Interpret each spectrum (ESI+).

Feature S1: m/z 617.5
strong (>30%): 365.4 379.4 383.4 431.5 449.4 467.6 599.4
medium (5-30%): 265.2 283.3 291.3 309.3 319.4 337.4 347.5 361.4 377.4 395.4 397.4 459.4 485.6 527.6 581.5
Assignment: Ion formula probably C37H70NaO5+. This spectrum alone may not be enough to confirm it. RT 15.9 min.

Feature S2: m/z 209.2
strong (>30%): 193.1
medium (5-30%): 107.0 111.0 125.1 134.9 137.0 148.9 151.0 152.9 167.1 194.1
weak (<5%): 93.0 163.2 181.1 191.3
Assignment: Ion formula probably C13H25N2+. This spectrum alone may not be enough to confirm it. RT 20.3 min.

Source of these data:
Species: Actaea racemosa
Instrument: LTQ XL
This injection: material: seed extract
Project: Analysis of botanicals and botanical supplements by LC-MS/MS-based molecular networking: approaches for annotating plant metabolites and authentication
MassIVE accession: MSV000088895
